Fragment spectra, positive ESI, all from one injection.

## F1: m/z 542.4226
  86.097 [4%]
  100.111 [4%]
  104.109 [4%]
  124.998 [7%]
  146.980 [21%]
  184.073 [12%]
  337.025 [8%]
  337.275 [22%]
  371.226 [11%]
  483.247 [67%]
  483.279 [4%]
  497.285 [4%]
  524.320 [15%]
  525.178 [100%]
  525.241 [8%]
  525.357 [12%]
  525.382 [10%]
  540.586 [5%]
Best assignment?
Tentative composition C27H60NO9+. This scan alone may not settle the call. It comes off at 75 s.

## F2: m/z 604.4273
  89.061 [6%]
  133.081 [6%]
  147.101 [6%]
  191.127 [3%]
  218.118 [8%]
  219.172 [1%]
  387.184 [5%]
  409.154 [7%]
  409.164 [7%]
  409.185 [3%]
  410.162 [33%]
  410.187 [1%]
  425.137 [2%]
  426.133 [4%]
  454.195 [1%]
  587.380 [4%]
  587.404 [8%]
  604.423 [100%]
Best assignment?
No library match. Formula: undetermined. Losses from the precursor: NH3 to 587.404. Fragments with one fitting formula: 89.061 C4H9O2+. It comes off at 31 s.

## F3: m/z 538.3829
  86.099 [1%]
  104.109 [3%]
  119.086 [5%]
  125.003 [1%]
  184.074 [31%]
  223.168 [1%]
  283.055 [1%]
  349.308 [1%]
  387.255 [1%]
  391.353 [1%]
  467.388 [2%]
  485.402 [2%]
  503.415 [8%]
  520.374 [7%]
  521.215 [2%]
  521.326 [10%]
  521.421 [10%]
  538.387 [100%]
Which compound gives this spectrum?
A weak lead: LPC 19:0, C27H56NO7P, [M+H]+. It comes off at 166 s.
Peaks: 119.086 = C9H11+; 184.074 = C5H15NO4P+; 467.388 = C25H56O5P+ (C2HNO2 lost); 520.374 = C27H55NO6P+ (H2O lost); 538.387 = precursor

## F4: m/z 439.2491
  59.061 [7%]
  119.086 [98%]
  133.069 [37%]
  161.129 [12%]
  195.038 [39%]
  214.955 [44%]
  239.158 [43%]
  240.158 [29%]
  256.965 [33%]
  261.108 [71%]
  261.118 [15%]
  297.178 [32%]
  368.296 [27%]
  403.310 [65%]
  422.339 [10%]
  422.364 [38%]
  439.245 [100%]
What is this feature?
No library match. Formula: undetermined. Fragments with one fitting formula: 119.086 C9H11+, 59.061 C2H7N2+. It comes off at 64 s.

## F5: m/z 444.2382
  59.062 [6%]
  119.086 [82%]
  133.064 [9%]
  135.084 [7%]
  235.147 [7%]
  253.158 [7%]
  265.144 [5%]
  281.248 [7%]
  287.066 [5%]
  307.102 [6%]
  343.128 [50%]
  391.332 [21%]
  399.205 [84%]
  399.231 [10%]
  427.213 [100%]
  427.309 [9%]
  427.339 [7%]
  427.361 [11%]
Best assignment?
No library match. Formula: undetermined. Losses from the precursor: NH3 to 427.213. Fragments with one fitting formula: 119.086 C9H11+. It comes off at 64 s.

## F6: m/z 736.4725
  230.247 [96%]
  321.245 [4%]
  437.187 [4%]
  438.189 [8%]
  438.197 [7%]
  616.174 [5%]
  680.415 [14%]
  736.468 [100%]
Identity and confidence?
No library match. Candidate ion formulas, none certain: C37H71NO11P+, score 0.09. Losses from the precursor: C4H8 to 680.415. It comes off at 57 s.

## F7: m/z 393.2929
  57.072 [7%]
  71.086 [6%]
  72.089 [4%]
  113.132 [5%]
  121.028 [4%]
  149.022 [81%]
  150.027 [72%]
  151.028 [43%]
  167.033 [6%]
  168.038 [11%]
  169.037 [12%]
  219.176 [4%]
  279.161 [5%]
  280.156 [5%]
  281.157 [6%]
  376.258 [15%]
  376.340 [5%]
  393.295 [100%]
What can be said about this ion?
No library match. Formula: undetermined. Fragments with one fitting formula: 113.132 C8H17+, 71.086 C5H11+. It comes off at 253 s.

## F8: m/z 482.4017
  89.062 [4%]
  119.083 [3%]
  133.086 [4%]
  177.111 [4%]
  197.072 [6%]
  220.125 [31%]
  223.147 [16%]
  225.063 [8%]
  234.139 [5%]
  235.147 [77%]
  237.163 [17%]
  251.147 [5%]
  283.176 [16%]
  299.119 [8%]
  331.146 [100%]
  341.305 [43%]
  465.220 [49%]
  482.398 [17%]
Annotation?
Tentative composition C25H56NO7+. Some main peaks are unassigned, so the spectrum may be mixed. It comes off at 147 s.

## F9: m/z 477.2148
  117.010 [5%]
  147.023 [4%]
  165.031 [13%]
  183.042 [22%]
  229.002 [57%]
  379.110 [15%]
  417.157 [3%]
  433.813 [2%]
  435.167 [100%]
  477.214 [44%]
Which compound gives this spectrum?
Tentative composition C22H39O7P2+. It comes off at 112 s.

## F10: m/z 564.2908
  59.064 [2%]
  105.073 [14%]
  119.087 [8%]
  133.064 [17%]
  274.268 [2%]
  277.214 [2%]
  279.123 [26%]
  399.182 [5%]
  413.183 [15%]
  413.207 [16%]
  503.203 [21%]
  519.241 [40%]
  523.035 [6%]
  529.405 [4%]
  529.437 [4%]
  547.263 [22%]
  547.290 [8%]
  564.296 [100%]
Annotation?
Tentative composition C33H42NO7+. This scan alone may not settle the call. It comes off at 75 s.

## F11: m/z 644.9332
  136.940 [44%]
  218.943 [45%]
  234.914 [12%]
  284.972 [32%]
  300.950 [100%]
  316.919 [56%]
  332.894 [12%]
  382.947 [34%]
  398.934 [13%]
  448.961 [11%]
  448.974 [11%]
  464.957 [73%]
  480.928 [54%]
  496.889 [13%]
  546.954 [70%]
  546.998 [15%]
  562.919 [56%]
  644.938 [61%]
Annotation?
Likely inorganic or metal-containing ion. It comes off at 27 s.

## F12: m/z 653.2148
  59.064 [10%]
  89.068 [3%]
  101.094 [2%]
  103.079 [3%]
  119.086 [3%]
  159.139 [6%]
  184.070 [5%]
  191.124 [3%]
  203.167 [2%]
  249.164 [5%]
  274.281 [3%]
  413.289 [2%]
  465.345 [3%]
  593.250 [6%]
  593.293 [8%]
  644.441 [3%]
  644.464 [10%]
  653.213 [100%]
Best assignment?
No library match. Formula: undetermined. Fragments with one fitting formula: 159.139 C9H19O2+, 119.086 C9H11+. It comes off at 78 s.

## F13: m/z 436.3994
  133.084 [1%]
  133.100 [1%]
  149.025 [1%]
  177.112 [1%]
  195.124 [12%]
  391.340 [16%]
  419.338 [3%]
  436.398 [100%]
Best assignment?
[M+NH4]+ of C24H50O5; a weak lead is 2-[2-[2-(2-hexadecoxyethoxy)ethoxy]ethoxy]ethanol, CCCCCCCCCCCCCCCCOCCOCCOCCOCCO or something close to it. It comes off at 163 s.
Structure candidates for C24H50O5 [M+NH4]+, most likely first: 2-[2-[2-(2-hexadecoxyethoxy)ethoxy]ethoxy]ethanol, CCCCCCCCCCCCCCCCOCCOCCOCCOCCO (0.67); none of these (0.33)
Peaks: 133.100 = C10H13+; 195.124 = C8H19O5+; 391.340 = C22H47O5+ (C2H7N lost); 436.398 = precursor

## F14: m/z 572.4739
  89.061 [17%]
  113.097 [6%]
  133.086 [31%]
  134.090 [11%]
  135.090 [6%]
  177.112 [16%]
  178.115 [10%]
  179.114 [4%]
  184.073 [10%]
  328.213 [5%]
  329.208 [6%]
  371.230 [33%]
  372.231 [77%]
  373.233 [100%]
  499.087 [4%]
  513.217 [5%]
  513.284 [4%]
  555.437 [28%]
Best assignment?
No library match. Formula: undetermined. Fragments with one fitting formula: 113.097 C7H13O+, 89.061 C4H9O2+. It comes off at 121 s.

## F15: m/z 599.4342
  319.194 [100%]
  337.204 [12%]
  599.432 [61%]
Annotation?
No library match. Candidate ion formulas, none certain: C34H63O6S+, score 0.15. It comes off at 118 s.

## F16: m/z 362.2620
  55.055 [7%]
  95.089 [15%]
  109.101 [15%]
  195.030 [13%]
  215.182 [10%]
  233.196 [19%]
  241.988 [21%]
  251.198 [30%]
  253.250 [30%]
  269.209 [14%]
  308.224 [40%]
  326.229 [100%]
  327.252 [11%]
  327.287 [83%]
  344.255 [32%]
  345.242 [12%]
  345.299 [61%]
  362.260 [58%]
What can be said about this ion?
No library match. Formula: undetermined. Losses from the precursor: H2O to 344.255. Fragments with one fitting formula: 109.101 C8H13+, 55.055 C4H7+. It comes off at 212 s.

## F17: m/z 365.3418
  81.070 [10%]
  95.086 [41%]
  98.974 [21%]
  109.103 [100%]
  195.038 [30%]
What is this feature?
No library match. Formula: undetermined. Fragments with one fitting formula: 95.086 C7H11+, 81.070 C6H9+. It comes off at 224 s.

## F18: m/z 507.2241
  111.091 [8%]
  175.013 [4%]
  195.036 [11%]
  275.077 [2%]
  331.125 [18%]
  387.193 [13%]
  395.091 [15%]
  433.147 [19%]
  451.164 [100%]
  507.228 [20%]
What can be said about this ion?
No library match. Formula: undetermined. Losses from the precursor: C4H8 to 451.164. Fragments with one fitting formula: 111.091 C6H11N2+. It comes off at 56 s.

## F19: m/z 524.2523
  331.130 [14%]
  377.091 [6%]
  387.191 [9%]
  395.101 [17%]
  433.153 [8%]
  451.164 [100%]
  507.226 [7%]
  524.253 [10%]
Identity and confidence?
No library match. Formula: undetermined. It comes off at 54 s.

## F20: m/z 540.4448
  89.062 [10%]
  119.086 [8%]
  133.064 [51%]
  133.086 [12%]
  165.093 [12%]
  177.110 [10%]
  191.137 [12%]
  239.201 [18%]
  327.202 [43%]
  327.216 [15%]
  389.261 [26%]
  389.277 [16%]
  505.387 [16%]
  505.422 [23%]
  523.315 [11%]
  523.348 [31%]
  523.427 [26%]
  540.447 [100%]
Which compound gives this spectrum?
[M+NH4]+ of C28H58O8; a weak lead is CCCCCCCCCCCCCCOCCOCCOCCOCCOCCOCCOCCO or something close to it. It comes off at 225 s.

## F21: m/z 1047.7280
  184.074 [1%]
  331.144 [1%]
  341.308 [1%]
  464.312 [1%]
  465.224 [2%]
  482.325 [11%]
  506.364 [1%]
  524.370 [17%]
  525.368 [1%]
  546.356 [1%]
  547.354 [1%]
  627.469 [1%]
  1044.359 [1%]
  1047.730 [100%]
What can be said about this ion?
The ion is C52H109N2O14P2+. It comes off at 155 s.

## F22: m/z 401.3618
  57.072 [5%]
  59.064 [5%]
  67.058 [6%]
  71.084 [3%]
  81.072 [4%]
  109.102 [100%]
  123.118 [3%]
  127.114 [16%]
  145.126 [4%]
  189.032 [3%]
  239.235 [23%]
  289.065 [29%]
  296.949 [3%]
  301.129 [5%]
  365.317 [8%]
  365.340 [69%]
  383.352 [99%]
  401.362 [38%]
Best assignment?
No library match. Candidate ion formulas, none certain: C24H49O4+, score 0.91. Top candidate: [M+H]+ of C24H48O4. Assuming C24H49O4+: fragments: 383.352 C24H47O3+, 365.340 C24H45O2+, 109.102 C8H13+. Losses from the precursor: H2O to 383.352. It comes off at 225 s.

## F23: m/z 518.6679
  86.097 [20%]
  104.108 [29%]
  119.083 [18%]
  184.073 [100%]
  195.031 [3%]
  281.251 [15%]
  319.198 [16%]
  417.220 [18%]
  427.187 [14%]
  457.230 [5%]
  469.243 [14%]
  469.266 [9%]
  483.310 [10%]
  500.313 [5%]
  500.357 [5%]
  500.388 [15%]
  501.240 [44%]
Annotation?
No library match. Formula: undetermined. Fragments with one fitting formula: 104.108 C5H14NO+, 86.097 C5H12N+. It comes off at 82 s.

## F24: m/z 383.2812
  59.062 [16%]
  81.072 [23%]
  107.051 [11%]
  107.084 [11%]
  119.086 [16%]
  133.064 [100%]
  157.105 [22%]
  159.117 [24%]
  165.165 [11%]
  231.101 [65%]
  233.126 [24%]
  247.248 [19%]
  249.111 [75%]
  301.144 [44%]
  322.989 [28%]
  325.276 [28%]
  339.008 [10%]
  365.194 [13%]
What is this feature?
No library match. Formula: undetermined. Fragments with one fitting formula: 165.165 C12H21+, 159.117 C12H15+, 119.086 C9H11+, 59.062 C2H7N2+. It comes off at 77 s.

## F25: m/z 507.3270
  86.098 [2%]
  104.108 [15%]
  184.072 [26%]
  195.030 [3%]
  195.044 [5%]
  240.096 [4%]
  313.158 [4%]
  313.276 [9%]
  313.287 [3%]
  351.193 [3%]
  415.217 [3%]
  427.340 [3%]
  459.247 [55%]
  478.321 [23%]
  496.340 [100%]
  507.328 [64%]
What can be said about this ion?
Tentative composition C27H48NaO7+. Another ion of the same compound would help confirm this. Some main peaks are unassigned, so the spectrum may be mixed. It comes off at 102 s.

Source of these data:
Method: positive mode
Run type: pooled QC
Data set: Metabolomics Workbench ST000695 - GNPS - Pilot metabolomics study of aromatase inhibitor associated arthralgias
